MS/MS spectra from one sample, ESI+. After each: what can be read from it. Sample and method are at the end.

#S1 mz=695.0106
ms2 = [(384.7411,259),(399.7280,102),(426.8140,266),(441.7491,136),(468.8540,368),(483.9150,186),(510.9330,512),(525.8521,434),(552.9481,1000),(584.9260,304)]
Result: Likely inorganic or metal-containing ion. Confidence 0.65. Observed at 47.4 min.

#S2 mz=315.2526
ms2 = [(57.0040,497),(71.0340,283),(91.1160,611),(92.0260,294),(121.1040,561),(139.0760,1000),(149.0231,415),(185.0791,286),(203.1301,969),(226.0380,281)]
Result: Best ion formula, uncertain: C18H35O4+. This spectrum alone may not be enough to confirm it. Much of the strong signal is not assigned to this ion. Observed at 47.4 min.

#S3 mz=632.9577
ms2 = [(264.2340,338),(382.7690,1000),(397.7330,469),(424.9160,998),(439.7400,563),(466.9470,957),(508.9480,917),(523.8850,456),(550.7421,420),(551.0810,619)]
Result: Likely inorganic or metal-containing ion. Confidence 0.65. Observed at 47.4 min.

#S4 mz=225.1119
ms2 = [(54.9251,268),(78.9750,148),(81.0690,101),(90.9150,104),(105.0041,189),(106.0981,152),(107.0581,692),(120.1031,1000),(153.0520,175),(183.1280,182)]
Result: The ion is C12H17O4+. A better scan would help confirm this. Much of the strong signal is not assigned to this ion. Observed at 47.4 min.

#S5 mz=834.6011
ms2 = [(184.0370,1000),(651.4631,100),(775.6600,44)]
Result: Best ion formula, uncertain: C48H85NO8P+. Confidence 0.53. Observed at 47.4 min.
Fragment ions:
184.0370 C4H11NO5P+

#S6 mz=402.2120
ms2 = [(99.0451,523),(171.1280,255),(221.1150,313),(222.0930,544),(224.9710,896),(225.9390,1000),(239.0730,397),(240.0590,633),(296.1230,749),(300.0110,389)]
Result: Likely siloxane background ion. A better scan would help confirm this. Confidence 0.93. Observed at 47.4 min.

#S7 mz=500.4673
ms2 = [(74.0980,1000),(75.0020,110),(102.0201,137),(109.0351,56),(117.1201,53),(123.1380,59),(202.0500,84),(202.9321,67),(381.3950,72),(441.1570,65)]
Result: Best ion formula, uncertain: C30H62NO4+. Much of the strong signal is not assigned to this ion. Observed at 47.4 min.

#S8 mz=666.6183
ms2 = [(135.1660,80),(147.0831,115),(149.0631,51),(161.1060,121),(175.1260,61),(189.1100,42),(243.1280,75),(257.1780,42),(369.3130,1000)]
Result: Tentatively the lipid CE 18:2 (C45H76O2, [M+NH4]+). A better scan would help confirm this. Confidence 0.52. Observed at 47.4 min.
Fragment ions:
369.3130 C26H41O+

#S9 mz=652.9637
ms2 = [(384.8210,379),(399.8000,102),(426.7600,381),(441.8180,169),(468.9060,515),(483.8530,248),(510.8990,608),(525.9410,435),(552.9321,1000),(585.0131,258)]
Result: Likely inorganic or metal-containing ion. Confidence 0.65. Observed at 47.4 min.

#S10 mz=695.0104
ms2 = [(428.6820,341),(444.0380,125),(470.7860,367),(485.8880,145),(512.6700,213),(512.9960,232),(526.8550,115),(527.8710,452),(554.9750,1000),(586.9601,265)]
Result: Likely inorganic or metal-containing ion. Confidence 0.65. Observed at 47.4 min.

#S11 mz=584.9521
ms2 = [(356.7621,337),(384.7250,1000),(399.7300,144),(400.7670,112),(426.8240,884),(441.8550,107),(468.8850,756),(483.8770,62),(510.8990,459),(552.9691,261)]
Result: Likely inorganic or metal-containing ion. Confidence 0.65. Observed at 47.4 min.

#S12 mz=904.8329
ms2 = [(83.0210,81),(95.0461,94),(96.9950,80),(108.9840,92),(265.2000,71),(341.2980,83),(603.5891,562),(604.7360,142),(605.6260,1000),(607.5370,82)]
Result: Best ion formula, uncertain: C57H110NO6+. Observed at 47.4 min.

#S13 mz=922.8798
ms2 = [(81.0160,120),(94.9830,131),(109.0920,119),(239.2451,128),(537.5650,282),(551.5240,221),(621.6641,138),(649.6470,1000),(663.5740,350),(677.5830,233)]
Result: The ion is C58H116NO6+. Observed at 47.4 min.

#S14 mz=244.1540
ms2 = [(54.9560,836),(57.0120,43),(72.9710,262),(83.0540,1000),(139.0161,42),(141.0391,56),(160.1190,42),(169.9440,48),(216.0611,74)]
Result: Best ion formula, uncertain: C12H22NO4+. A better scan would help confirm this. Much of the strong signal is not assigned to this ion. Observed at 47.4 min.

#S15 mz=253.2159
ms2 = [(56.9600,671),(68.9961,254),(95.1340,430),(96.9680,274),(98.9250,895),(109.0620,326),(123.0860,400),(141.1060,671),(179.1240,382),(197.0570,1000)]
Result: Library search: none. Formula: undetermined. Observed at 47.4 min.

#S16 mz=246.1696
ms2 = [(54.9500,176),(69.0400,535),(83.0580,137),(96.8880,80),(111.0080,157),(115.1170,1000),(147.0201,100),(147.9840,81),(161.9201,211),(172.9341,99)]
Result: Best ion formula, uncertain: C12H24NO4+. A better scan would help confirm this. Much of the strong signal is not assigned to this ion. Observed at 47.4 min.

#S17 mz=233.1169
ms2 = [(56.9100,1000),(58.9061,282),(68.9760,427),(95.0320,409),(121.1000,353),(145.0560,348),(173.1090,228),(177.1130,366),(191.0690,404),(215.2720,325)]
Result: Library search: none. Formula: undetermined. Mass differences fit C3H6 to 191.0690. Observed at 47.4 min.

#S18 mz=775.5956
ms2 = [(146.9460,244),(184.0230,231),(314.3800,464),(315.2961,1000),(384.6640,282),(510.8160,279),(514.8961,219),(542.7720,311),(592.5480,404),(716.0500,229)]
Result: Best ion formula, uncertain: C42H84N2O8P+. Much of the strong signal is not assigned to this ion. Observed at 47.4 min.

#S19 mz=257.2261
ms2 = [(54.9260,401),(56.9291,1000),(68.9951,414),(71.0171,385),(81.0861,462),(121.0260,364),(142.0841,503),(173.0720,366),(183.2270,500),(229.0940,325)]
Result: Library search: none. Formula: undetermined. Observed at 47.4 min.

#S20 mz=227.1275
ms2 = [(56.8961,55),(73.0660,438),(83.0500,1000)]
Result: Best ion formula, uncertain: C12H19O4+. A better scan would help confirm this. Observed at 47.4 min.

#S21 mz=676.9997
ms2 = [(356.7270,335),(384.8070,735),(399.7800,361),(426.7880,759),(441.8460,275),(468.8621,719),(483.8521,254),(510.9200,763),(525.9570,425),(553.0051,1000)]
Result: Likely inorganic or metal-containing ion. Confidence 0.65. Observed at 47.4 min.

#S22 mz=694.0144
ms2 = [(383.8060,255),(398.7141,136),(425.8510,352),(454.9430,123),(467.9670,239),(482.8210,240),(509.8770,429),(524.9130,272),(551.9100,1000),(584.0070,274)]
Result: Likely inorganic or metal-containing ion. Confidence 0.65. Observed at 47.4 min.

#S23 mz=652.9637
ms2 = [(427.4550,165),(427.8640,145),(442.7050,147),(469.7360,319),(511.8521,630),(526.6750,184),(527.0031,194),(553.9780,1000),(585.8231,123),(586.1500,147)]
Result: Likely inorganic or metal-containing ion. Confidence 0.65. Observed at 47.4 min.

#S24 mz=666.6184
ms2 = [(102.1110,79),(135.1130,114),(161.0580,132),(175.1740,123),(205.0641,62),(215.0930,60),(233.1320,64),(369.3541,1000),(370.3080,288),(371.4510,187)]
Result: Best ion formula, uncertain: C45H80NO2+. Observed at 47.4 min.

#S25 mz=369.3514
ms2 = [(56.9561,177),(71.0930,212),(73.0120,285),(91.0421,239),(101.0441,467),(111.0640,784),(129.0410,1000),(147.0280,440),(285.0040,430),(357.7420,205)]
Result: Best ion formula, uncertain: C27H45+. Possibly formed in the source. Much of the strong signal is not assigned to this ion. Observed at 47.4 min.

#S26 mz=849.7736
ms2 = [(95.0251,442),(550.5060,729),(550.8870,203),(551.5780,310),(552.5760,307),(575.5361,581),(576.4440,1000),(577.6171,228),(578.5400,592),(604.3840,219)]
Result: Best ion formula, uncertain: C53H102NO6+. What was isolated is the M+1 isotope of that ion. Observed at 47.4 min.

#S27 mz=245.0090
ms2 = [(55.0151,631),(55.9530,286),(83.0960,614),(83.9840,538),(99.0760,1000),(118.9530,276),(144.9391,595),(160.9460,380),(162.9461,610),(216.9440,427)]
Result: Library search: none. Formula: undetermined. Observed at 47.4 min.

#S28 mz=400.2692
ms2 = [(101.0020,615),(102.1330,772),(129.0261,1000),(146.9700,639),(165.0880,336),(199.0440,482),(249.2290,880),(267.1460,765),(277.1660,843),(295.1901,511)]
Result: Best ion formula, uncertain: C21H38NO6+. A better scan would help confirm this. Observed at 47.4 min.

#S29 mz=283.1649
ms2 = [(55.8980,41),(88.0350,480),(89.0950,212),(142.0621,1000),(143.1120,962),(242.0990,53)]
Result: Best ion formula, uncertain: C14H23N2O4+. A better scan would help confirm this. Much of the strong signal is not assigned to this ion. Observed at 47.4 min.

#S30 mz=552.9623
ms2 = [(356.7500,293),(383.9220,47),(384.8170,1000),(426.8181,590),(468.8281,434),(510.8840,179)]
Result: Likely inorganic or metal-containing ion. Confidence 0.65. Observed at 47.4 min.

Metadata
Organism or sample type: Homo sapiens
MS platform: Orbitrap Eclipse
Preparation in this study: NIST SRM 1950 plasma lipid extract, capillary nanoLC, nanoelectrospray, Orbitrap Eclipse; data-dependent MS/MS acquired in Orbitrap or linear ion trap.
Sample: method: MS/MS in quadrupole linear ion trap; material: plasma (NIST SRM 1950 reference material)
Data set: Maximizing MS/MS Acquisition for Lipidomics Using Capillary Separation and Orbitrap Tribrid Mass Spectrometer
